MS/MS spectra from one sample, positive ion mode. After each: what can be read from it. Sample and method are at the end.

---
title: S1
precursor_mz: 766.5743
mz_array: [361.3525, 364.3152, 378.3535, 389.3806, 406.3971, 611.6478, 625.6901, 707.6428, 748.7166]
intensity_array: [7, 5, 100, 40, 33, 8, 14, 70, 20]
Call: Tentative composition C44H81NO7P+. Much of the strong signal is not assigned to this ion. Eluted at 3613 s.

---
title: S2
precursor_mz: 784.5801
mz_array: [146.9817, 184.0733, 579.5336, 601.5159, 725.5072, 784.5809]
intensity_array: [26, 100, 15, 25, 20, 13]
ann: ["C2H5NaO4P+", null, null, null, "C39H75NaO8P+ loss of C3H9N", "precursor"]
Call: Tentative composition C42H84NNaO8P+. Likely class: Glycerophospholipids. Eluted at 3763 s.

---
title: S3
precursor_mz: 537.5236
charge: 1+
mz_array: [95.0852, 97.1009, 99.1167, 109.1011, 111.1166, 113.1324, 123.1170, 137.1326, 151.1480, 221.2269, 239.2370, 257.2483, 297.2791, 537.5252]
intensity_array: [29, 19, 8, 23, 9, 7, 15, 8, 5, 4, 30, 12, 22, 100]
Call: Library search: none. Ranked ion formulas (unconfirmed): C35H69O3+ 0.85. Top candidate: [M+H]+ of C35H68O3. Under C35H69O3+: fragments: 297.2791 C19H37O2+, 257.2483 C16H33O2+, 239.2370 C16H31O+, 221.2269 C16H29+, 151.1480 C11H19+, 137.1326 C10H17+, 123.1170 C9H15+, 113.1324 C8H17+, 111.1166 C8H15+, 109.1011 C8H13+, 99.1167 C7H15+, 97.1009 C7H13+, 95.0852 C7H11+. Eluted at 3827 s.

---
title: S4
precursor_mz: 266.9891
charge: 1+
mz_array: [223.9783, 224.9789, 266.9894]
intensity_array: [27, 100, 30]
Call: Reads as inorganic or metal-containing ion. Eluted at 3817 s.

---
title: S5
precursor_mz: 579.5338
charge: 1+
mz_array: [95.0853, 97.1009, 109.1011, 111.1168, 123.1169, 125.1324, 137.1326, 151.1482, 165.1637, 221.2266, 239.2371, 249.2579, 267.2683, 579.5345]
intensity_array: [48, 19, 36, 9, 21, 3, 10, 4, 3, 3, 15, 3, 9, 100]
ann: ["C7H11+", "C7H13+", "C8H13+", "C8H15+", "C9H15+", "C9H17+", "C10H17+", "C11H19+", "C12H21+", "C16H29+", "C16H31O+", "C18H33+", "C18H35O+", "precursor"]
Call: Tentative composition C37H71O4+. Eluted at 3822 s.

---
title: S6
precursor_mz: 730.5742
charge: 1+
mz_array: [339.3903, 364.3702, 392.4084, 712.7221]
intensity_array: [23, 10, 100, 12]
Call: Ion formula C41H81NO7P+; adduct and structure open. A better scan would help confirm this. Much of the strong signal is not assigned to this ion. Eluted at 3706 s.

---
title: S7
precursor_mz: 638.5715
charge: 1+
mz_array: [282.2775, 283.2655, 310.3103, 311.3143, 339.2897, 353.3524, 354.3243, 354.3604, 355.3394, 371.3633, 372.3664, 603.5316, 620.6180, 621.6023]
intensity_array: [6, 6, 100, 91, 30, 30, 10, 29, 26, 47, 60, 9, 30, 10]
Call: Tentative composition C39H76NO5+. Eluted at 3719 s.

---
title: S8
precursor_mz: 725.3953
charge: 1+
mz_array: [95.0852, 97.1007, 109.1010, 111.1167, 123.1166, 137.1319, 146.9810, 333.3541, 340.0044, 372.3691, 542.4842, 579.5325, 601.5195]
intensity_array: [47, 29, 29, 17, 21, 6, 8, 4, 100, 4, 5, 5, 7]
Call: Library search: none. No formula scored well. Low-mass fragments fit 137.1319 C10H17+, 123.1166 C9H15+, 111.1167 C8H15+, 109.1010 C8H13+, 97.1007 C7H13+, 95.0852 C7H11+. Eluted at 3768 s.

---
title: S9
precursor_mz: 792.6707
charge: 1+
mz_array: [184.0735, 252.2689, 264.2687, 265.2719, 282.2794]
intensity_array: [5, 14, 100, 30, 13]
ann: [null, "C17H34N+", "C18H34N+", null, "C18H36NO+"]
Call: A weak lead: HexCer 42:2;O2, C48H91NO8, [M+H-H2O]+. Eluted at 3710 s.

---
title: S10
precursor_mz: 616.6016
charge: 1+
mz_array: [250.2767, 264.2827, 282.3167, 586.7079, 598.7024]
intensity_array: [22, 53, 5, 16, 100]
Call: Ion formula C41H78NO2+; adduct and structure open. A better scan would help confirm this. Much of the strong signal is not assigned to this ion. Eluted at 3791 s.

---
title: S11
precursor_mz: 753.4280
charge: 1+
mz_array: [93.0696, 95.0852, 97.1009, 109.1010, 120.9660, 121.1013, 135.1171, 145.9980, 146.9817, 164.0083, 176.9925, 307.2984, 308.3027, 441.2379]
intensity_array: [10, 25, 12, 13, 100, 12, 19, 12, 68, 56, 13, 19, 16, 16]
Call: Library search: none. No formula scored well. Low-mass fragments fit 135.1171 C10H15+, 121.1013 C9H13+, 109.1010 C8H13+, 97.1009 C7H13+, 95.0852 C7H11+, 93.0696 C7H9+. Eluted at 3751 s.

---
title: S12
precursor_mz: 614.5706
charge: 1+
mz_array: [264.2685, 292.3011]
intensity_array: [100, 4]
ann: ["C18H34N+", null]
Call: A weak lead: Cer 37:0;O4, C37H75NO5, [M+H]+. Eluted at 3822 s.

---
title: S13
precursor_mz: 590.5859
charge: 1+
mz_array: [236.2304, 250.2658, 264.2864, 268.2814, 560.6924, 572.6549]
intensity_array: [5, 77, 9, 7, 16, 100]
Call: Ion formula C39H76NO2+; adduct and structure open. A better scan would help confirm this. Much of the strong signal is not assigned to this ion. Eluted at 3799 s.

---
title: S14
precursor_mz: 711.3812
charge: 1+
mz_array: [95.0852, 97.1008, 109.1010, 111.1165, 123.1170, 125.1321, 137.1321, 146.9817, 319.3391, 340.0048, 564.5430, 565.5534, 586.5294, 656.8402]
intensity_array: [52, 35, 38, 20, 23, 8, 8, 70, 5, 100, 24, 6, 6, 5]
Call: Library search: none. No formula scored well. Low-mass fragments fit 137.1321 C10H17+, 125.1321 C9H17+, 123.1170 C9H15+, 111.1165 C8H15+, 109.1010 C8H13+, 97.1008 C7H13+, 95.0852 C7H11+. Eluted at 3683 s.

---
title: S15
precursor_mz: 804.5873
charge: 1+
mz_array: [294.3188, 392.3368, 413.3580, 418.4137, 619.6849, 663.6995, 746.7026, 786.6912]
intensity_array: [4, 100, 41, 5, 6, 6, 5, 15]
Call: Ion formula C47H83NO7P+; adduct and structure open. A better scan would help confirm this. Eluted at 3639 s.

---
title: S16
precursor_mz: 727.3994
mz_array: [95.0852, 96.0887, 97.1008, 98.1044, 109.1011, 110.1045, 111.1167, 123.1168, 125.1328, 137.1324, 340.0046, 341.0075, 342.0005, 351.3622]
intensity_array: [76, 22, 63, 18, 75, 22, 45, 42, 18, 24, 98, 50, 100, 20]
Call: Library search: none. Ranked ion formulas (unconfirmed): C36H59N2O13+ 0.15. Low-mass fragments fit 137.1324 C10H17+, 125.1328 C9H17+, 123.1168 C9H15+, 111.1167 C8H15+, 109.1011 C8H13+, 97.1008 C7H13+, 95.0852 C7H11+. Eluted at 3747 s.

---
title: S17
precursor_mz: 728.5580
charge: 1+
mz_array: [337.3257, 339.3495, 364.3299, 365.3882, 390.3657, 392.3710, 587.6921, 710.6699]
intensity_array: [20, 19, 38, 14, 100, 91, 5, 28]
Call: Ion formula C41H79NO7P+; adduct and structure open. A better scan would help confirm this. Much of the strong signal is not assigned to this ion. Eluted at 3599 s.

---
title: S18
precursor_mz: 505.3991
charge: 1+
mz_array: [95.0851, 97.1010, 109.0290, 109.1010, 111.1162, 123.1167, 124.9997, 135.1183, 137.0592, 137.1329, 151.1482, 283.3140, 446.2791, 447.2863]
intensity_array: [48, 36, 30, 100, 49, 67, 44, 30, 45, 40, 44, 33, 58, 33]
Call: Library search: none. No formula scored well. Low-mass fragments fit 151.1482 C11H19+, 137.1329 C10H17+, 123.1167 C9H15+, 111.1162 C8H15+, 109.1010 C8H13+, 109.0290 C6H5O2+, 97.1010 C7H13+, 95.0851 C7H11+. Eluted at 3780 s.

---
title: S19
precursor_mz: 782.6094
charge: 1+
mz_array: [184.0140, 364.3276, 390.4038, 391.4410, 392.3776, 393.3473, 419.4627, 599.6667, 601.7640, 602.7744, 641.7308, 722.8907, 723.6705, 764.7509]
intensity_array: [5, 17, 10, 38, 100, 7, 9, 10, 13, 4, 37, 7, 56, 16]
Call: Ion formula C45H85NO7P+; adduct and structure open. A better scan would help confirm this. Much of the strong signal is not assigned to this ion. Eluted at 3784 s.

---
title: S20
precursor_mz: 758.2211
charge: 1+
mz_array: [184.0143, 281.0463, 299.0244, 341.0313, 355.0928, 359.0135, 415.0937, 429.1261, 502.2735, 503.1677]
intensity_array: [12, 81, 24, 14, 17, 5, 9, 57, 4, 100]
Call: Reads as siloxane background ion. A better scan would help confirm this. Eluted at 3827 s.

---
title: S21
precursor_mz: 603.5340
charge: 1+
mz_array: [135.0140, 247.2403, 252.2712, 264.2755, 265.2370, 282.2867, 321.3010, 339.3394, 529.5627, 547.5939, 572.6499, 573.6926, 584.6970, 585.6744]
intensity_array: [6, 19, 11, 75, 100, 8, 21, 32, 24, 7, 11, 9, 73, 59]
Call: Tentative composition C39H71O4+. Much of the strong signal is not assigned to this ion. Eluted at 3722 s.

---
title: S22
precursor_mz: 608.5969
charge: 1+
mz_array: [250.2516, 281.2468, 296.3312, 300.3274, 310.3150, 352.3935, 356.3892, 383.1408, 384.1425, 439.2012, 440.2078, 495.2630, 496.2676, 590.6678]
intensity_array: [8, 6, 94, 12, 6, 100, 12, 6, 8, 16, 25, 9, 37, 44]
ann: ["C17H32N+", "C18H33O2+", "C20H42N+", null, null, "C24H50N+", "C23H50NO+", null, null, null, null, null, null, null]
Call: A weak lead: Cer 39:1;O2, C39H77NO3, [M+H]+. A better scan would help confirm this. Eluted at 3802 s.

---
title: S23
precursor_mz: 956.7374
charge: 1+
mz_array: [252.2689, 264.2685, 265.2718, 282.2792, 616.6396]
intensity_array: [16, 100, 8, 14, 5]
ann: ["C17H34N+", "C18H34N+", null, "C18H36NO+", "C42H82NO+"]
Call: A weak lead: Hex2Cer 42:1;O2, C54H103NO13, [M+H-H2O]+. Eluted at 3772 s.

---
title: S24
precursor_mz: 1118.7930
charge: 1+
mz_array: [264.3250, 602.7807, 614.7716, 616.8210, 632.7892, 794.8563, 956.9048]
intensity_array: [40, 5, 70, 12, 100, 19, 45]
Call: Ion formula C60H112NO17+; adduct and structure open. A better scan would help confirm this. Much of the strong signal is not assigned to this ion. Eluted at 3728 s.

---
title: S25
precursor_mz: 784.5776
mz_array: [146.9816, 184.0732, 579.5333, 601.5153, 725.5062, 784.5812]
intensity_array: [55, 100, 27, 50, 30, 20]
ann: ["C2H5NaO4P+", null, null, "C37H70NaO4+", "C39H75NaO8P+ loss of C3H9N", "precursor"]
Call: Tentative composition C42H84NNaO8P+. Likely class: Glycerophospholipids. Eluted at 3697 s.

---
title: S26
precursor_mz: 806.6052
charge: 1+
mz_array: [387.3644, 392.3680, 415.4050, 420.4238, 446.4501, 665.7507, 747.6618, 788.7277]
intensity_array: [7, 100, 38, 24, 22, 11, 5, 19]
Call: Tentative composition C47H85NO7P+. A better scan would help confirm this. Eluted at 3751 s.

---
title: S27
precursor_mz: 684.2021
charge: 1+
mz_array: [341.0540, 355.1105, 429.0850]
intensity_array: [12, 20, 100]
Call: Reads as siloxane background ion. A better scan would help confirm this. Eluted at 3697 s.

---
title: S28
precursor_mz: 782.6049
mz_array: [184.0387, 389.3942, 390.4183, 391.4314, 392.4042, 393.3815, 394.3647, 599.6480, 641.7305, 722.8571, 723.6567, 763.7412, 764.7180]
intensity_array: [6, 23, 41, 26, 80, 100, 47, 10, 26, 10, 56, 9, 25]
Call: Tentative composition C45H85NO7P+. A better scan would help confirm this. Much of the strong signal is not assigned to this ion. Eluted at 3687 s.

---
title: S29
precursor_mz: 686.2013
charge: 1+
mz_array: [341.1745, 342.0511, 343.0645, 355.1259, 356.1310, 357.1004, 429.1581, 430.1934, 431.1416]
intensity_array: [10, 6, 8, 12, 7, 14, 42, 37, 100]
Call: Reads as siloxane background ion. A better scan would help confirm this. Eluted at 3704 s.

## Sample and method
Organism or sample type: Homo sapiens
Instrument: LTQ Orbitrap Velos
Method: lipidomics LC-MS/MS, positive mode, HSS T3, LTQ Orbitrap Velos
Treatment: icMERS-CoV infection
Time: 48 h
Material: primary lung fibroblasts
Project: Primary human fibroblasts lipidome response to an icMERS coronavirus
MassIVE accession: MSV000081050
